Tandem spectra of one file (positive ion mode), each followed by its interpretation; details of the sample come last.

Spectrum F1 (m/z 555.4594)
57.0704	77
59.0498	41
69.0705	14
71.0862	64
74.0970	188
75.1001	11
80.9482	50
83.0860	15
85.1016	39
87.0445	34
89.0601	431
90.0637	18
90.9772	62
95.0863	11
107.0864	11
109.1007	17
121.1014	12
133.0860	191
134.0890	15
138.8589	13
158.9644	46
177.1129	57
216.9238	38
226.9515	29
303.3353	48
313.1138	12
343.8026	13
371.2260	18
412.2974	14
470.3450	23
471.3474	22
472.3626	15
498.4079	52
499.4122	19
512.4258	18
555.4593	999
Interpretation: Fragments with one fitting formula: 89.0601 C4H9O2+, 87.0445 C4H7O2+, 85.1016 C6H13+, 74.0970 C4H12N+, 57.0704 C4H9+. Often a marker: 89.0601 (polyethylene glycol unit); isomers are possible. No formula scored well. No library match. Retention 715 s.

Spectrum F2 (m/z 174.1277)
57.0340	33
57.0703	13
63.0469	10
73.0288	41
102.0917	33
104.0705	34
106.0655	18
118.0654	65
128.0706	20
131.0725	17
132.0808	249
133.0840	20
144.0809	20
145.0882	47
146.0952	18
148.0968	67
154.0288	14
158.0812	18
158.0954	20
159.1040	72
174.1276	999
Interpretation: Ion C12H16N+, likely [M+H]+ of C12H15N; structure open. A better scan would help confirm this. Estimated probability 0.88. Retention 705 s.
Peak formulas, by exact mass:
  174.1276 C12H16N+ (precursor)
  159.1040 C11H13N+•
  144.0809 C10H10N+ loss of C2H6
  132.0808 C9H10N+ loss of C3H6
  118.0654 C8H8N+ loss of C4H8
  106.0655 C7H8N+ loss of C5H8
  57.0703 C4H9+ loss of C8H7N
Ranked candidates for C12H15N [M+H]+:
  2,2,4-Trimethyl-1,2-dihydroquinoline, CC1=CC(C)(C)Nc2ccccc21, p=0.39
  other, p=0.61

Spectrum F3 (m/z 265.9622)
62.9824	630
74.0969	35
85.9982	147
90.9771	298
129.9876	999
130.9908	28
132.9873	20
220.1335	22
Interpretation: Likely inorganic or metal-containing ion. Estimated probability 0.80. Retention 716 s.

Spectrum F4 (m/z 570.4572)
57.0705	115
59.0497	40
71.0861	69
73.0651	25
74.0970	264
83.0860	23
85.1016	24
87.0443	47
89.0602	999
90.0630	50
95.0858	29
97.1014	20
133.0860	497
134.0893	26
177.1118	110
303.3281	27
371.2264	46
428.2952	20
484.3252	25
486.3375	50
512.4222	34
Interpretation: Tentative composition C29H64NO9+. Likely class: Organooxygen compounds. Estimated probability 0.83. Retention 716 s.
Peak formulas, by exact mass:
  177.1118 C8H17O4+
  89.0602 C4H9O2+
  87.0443 C4H7O2+
  71.0861 C5H11+
  59.0497 C3H7O+
  57.0705 C4H9+

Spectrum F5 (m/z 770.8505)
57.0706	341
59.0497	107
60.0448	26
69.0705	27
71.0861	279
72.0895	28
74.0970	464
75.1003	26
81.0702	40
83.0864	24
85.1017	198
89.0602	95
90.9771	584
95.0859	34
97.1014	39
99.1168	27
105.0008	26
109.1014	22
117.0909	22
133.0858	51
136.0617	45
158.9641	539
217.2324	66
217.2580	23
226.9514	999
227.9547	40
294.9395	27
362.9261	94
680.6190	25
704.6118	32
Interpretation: Fragments with one fitting formula: 89.0602 C4H9O2+, 85.1017 C6H13+, 74.0970 C4H12N+, 71.0861 C5H11+. No formula scored well. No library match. Retention 713 s.

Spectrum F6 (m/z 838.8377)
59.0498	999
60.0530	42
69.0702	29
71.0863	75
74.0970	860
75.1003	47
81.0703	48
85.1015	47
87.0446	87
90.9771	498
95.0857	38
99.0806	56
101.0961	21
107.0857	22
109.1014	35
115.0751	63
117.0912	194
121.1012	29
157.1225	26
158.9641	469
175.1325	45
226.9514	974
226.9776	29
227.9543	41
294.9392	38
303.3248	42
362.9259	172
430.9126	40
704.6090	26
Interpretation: Fragments with one fitting formula: 117.0912 C6H13O2+, 115.0751 C6H11O2+, 99.0806 C6H11O+, 87.0446 C4H7O2+, 74.0970 C4H12N+. No formula scored well. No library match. Retention 708 s.

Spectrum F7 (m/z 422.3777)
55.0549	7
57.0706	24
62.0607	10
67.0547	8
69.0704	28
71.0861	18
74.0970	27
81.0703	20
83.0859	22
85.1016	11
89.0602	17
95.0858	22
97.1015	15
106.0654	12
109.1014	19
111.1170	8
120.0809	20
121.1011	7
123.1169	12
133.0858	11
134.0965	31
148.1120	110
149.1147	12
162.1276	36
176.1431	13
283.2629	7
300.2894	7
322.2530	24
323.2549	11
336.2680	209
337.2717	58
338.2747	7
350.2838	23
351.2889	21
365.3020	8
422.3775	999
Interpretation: Ion formula C30H48N+; adduct and structure open. Likely class: Benzene and substituted derivatives. A better scan would help confirm this. Estimated probability 0.97. Retention 713 s.
Peak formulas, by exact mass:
  422.3775 C30H48N+ (precursor)
  350.2838 C25H36N+ loss of C5H12
  322.2530 C23H32N+ loss of C7H16
  176.1431 C12H18N+
  162.1276 C11H16N+
  148.1120 C10H14N+
  134.0965 C9H12N+
  123.1169 C9H15+
  120.0809 C8H10N+
  109.1014 C8H13+
  106.0654 C7H8N+
  97.1015 C7H13+
  95.0858 C7H11+
  85.1016 C6H13+
  83.0859 C6H11+
  81.0703 C6H9+
  74.0970 C4H12N+
  71.0861 C5H11+
  69.0704 C5H9+
  57.0706 C4H9+

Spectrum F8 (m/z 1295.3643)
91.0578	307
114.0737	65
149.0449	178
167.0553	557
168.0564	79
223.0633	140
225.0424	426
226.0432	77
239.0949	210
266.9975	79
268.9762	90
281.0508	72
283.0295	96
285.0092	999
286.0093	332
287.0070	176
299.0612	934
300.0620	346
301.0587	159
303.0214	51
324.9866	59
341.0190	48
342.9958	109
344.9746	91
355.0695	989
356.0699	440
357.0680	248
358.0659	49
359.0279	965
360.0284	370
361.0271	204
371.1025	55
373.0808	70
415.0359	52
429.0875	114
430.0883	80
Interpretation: Likely siloxane background ion. Estimated probability 0.95. Retention 703 s.

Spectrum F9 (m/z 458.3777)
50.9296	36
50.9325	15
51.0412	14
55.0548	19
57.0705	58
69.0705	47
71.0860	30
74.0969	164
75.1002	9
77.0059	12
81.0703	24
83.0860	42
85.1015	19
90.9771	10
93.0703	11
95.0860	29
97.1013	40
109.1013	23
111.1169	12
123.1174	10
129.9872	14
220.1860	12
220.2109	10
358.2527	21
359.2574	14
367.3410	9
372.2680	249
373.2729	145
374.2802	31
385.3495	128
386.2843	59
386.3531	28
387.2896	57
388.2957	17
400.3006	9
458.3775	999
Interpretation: Fragments with one fitting formula: 109.1013 C8H13+, 97.1013 C7H13+, 95.0860 C7H11+, 85.1015 C6H13+, 83.0860 C6H11+, 81.0703 C6H9+, 74.0969 C4H12N+, 71.0860 C5H11+, 69.0705 C5H9+. No formula scored well. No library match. Retention 704 s.

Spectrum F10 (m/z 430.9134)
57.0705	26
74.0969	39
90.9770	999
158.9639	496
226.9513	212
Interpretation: Likely salt cluster ion: C6H6O12Na7+. Estimated probability 0.84. Retention 703 s.

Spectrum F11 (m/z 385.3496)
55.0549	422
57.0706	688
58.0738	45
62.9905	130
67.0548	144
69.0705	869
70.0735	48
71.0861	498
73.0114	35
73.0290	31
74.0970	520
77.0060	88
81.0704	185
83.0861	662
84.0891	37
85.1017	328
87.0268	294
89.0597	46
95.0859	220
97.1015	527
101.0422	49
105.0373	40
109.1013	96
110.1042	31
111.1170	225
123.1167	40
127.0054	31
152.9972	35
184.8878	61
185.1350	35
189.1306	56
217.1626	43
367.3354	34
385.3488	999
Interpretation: Fragments with one fitting formula: 111.1170 C8H15+, 109.1013 C8H13+, 97.1015 C7H13+, 95.0859 C7H11+, 89.0597 C4H9O2+, 85.1017 C6H13+, 83.0861 C6H11+, 81.0704 C6H9+, 74.0970 C4H12N+, 71.0861 C5H11+, 67.0548 C5H7+. No formula scored well. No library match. Retention 704 s.

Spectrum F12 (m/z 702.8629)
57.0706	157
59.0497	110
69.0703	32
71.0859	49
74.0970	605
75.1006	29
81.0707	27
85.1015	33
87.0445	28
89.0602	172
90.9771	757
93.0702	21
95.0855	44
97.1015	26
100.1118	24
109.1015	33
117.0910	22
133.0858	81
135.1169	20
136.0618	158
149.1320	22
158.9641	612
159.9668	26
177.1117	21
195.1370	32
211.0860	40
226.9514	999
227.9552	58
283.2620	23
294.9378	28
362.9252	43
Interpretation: Fragments with one fitting formula: 136.0618 C5H6N5+, 89.0602 C4H9O2+, 74.0970 C4H12N+. Often a marker: 136.0618 (protonated adenine), 89.0602 (polyethylene glycol unit); isomers are possible. No formula scored well. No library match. Retention 703 s.

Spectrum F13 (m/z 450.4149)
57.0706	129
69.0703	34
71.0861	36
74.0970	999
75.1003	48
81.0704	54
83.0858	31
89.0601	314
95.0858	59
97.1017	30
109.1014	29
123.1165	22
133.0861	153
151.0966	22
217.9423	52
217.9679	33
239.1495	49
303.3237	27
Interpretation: Tentative composition C25H56NO5+. Estimated probability 0.66. Retention 703 s.
Peak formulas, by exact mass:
  95.0858 C7H11+
  81.0704 C6H9+
  57.0706 C4H9+

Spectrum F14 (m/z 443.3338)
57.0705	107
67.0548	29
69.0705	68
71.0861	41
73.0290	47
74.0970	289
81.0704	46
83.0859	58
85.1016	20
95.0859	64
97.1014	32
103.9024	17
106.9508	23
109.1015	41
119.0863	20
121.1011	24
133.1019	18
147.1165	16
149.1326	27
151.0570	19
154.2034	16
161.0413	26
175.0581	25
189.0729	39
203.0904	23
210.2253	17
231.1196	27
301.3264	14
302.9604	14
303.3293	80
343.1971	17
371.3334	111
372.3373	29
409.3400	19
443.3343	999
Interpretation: Ion C23H48NaO6+, likely [M+Na]+ of C23H48O6; structure open. Likely class: Organooxygen compounds. Another ion of the same compound would help confirm this. Estimated probability 0.85. Retention 703 s.
Peak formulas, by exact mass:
  443.3343 C23H48NaO6+ (precursor)
  189.0729 C6H14NaO5+
  175.0581 C5H12NaO5+
  149.1326 C11H17+
  119.0863 C9H11+
  109.1015 C8H13+
  97.1014 C7H13+
  95.0859 C7H11+
  85.1016 C6H13+
  83.0859 C6H11+
  81.0704 C6H9+
  73.0290 C3H5O2+
  71.0861 C5H11+
  69.0705 C5H9+
  67.0548 C5H7+
  57.0705 C4H9+

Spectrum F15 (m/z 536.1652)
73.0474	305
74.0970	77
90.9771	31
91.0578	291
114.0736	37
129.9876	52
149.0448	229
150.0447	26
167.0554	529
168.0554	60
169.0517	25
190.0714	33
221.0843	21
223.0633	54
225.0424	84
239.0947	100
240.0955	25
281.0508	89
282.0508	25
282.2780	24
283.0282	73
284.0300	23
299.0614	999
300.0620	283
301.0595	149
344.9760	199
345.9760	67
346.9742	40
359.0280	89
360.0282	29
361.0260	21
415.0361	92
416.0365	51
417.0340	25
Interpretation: Likely siloxane background ion. Estimated probability 0.95. Retention 705 s.

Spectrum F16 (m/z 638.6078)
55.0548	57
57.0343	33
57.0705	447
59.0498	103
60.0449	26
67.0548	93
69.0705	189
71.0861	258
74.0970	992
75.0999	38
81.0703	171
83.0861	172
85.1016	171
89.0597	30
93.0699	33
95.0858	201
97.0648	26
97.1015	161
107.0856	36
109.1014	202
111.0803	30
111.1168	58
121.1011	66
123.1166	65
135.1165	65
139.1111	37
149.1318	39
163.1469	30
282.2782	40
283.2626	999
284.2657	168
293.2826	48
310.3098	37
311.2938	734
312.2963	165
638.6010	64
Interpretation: Tentative composition C40H80NO4+. Estimated probability 0.88. Retention 706 s.
Peak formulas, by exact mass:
  283.2626 C18H35O2+
  135.1165 C10H15+
  123.1166 C9H15+
  111.1168 C8H15+
  109.1014 C8H13+
  97.1015 C7H13+
  95.0858 C7H11+
  85.1016 C6H13+
  83.0861 C6H11+
  81.0703 C6H9+
  71.0861 C5H11+
  69.0705 C5H9+
  67.0548 C5H7+
  59.0498 C3H7O+
  57.0705 C4H9+
  55.0548 C4H7+

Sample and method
Source given for the study: environmental samples
Mass spectrometer: Q Exactive HF
Preparation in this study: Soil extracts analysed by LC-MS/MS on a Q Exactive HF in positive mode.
Sample: method: positive mode LC-MS/MS, Q Exactive HF; setting: forest; material: forest soil
Study: Tuebingen Forest Soil Meta-Metabolome
Keywords: Soil, Meta-Metabolome
Accession: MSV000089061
